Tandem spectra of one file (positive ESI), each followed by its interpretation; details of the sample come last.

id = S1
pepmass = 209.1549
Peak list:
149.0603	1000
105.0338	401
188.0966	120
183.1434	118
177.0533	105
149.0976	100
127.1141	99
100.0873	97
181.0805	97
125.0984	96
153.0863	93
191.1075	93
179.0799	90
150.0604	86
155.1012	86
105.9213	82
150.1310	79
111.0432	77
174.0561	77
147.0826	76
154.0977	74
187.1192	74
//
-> Tentative composition C13H21O2+. Much of the strong signal is not assigned to this ion. Eluted at 1.2 min.

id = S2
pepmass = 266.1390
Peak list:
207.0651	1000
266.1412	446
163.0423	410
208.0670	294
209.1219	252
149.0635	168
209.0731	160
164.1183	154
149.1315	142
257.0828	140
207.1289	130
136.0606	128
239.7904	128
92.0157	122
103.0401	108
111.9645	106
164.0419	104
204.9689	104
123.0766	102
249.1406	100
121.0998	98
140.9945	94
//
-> Tentative composition C14H20NO4+. Eluted at 1.7 min.

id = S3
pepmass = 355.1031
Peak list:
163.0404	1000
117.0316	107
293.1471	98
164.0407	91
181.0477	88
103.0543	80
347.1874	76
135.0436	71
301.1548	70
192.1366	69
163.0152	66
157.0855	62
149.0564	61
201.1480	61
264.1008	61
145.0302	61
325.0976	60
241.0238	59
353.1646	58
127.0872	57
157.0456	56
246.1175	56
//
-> Composition C16H19O9+; not identified further. Eluted at 2.2 min.

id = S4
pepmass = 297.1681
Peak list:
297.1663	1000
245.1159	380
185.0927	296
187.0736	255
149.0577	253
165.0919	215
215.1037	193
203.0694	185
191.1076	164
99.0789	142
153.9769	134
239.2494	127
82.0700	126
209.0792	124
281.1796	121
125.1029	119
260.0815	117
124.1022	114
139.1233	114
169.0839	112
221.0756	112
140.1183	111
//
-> By mass alone: 139.1233 C8H15N2+. Eluted at 2.6 min.

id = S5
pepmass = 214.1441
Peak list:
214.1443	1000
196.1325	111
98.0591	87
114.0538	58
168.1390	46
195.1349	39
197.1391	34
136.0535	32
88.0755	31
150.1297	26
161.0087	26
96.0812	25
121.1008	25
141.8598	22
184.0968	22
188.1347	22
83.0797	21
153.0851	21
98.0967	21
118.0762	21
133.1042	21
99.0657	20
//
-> Composition C11H20NO3+; not identified further. Eluted at 3.0 min.

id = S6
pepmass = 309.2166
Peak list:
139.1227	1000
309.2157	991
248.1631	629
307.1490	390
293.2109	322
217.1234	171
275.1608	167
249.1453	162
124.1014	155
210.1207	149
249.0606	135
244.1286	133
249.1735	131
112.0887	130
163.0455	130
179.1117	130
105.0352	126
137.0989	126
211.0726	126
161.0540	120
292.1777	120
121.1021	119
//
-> By mass alone: 139.1227 C8H15N2+, 121.1021 C9H13+. Eluted at 3.1 min.

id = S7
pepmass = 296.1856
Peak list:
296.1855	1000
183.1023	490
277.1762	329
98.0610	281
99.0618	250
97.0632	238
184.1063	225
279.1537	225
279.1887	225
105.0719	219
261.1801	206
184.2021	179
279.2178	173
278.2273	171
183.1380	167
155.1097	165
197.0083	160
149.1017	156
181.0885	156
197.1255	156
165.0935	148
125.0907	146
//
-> Likely formula C16H25NO4 ([M+H]+, ion C16H26NO4+). Much of the strong signal is not assigned to this ion. Eluted at 3.7 min.

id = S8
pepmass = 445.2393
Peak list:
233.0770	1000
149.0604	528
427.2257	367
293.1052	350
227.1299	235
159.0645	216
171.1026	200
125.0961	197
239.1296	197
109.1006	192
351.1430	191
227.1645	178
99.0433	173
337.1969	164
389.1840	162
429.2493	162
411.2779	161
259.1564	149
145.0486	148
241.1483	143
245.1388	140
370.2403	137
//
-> By mass alone: 109.1006 C8H13+. Eluted at 4.6 min.

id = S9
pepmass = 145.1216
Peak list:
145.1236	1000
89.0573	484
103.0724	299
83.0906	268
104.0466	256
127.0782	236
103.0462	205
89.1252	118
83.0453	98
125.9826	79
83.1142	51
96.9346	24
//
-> Tentative composition C8H17O2+. This scan alone may not settle the call. Eluted at 4.7 min.

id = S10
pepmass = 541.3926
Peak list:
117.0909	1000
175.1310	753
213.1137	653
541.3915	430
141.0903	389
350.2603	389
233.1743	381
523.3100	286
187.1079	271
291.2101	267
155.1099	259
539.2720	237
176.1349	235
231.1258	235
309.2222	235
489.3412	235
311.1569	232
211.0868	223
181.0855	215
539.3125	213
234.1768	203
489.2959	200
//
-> Unassigned. Eluted at 4.8 min.

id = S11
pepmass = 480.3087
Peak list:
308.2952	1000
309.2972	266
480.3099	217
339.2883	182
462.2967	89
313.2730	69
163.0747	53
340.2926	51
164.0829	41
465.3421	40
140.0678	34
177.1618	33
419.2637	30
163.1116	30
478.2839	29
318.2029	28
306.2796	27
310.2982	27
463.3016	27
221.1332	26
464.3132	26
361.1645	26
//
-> Probably LPE 18:1, C23H46NO7P, as [M+H]+. Eluted at 6.1 min.
Peak formulas, by exact mass: m/z 480.3099 C23H47NO7P+ precursor; m/z 462.2967 C23H45NO6P+ (H2O lost); m/z 339.2883 C21H39O3+; m/z 313.2730 C19H37O3+; m/z 308.2952 C20H38NO+; m/z 163.0747 C10H11O2+

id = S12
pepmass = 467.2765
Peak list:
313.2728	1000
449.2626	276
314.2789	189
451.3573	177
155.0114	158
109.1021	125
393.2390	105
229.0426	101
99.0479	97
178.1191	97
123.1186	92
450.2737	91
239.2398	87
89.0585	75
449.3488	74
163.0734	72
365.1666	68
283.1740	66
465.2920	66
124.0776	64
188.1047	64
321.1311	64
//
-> By mass alone: 109.1021 C8H13+. Eluted at 6.3 min.

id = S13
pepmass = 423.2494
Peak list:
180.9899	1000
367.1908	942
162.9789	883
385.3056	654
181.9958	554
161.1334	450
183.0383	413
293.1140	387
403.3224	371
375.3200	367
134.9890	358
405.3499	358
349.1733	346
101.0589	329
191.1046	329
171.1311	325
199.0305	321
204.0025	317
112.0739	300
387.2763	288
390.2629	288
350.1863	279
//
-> By mass alone: 161.1334 C12H17+. Eluted at 7.6 min.

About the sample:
Species: Homo sapiens
MS platform: maXis
Preparation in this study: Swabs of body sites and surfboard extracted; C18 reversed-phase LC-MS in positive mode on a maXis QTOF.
Study design: Skin and surface swab metabolomics of surfers sampled, covering body sites and the surfboard. The design compares body site and surfboard across volunteers.
Method: C18 reversed phase, positive mode, maXis
Material: skin swab: Mouth
Study: Surferbiome Ireland
